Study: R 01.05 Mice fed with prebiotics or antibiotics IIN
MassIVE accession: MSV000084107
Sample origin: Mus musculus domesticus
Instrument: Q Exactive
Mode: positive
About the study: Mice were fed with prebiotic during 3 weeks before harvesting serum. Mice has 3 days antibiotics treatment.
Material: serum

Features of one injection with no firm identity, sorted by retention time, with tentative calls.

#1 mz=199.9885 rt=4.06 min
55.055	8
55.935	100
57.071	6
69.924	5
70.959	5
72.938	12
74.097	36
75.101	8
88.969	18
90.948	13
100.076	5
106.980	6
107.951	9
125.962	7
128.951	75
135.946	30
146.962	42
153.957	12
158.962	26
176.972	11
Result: Likely inorganic or metal-containing ion.

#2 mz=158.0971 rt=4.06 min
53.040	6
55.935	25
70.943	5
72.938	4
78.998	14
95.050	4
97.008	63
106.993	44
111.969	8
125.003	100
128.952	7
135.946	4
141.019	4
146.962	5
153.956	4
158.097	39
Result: Ion formula probably C11H12N+. May be an in-source fragment. Some main peaks are unassigned, so the spectrum may be mixed.

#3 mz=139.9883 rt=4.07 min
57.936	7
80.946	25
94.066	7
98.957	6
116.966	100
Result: Likely inorganic or metal-containing ion.

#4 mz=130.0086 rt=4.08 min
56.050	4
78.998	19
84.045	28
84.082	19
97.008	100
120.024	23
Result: Probably not a sample metabolite as such: aluminium adduct ion, AlC3H5NO3+.

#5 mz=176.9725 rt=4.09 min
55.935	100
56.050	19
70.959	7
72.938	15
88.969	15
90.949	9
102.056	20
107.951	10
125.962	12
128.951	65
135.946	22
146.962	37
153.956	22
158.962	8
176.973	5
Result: Likely inorganic or metal-containing ion.

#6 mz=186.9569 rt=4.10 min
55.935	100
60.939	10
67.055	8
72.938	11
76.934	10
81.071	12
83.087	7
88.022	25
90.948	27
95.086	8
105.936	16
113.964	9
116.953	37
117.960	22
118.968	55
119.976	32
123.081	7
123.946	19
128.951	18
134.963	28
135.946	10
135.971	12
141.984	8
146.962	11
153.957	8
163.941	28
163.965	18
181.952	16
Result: Likely inorganic or metal-containing ion.

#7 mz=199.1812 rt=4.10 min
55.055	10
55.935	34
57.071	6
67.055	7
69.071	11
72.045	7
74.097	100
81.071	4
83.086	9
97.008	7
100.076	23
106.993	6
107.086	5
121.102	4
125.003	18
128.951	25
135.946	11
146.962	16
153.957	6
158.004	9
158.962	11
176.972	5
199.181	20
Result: Ion formula probably C11H23N2O+.
Chance of each structure for C11H22N2O [M+H]+: 3-cyclohexyl-1,1-diethylurea, CCN(CC)C(=O)NC1CCCCC1 0.35; something else 0.65
Fragment ions: 55.055: C4H7+; 57.071: C4H9+; 67.055: C5H7+; 69.071: C5H9+; 72.045: C3H6NO+; 74.097: C4H12N+; 81.071: C6H9+; 83.086: C6H11+; 100.076: C5H10NO+ (loss of C6H13N); 107.086: C8H11+ (loss of C3H12N2O); 121.102: C9H13+ (loss of C2H10N2O); 199.181: precursor

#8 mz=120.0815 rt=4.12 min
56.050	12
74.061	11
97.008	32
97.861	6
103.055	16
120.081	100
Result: The ion is C8H10N+. This scan alone may not settle the call.
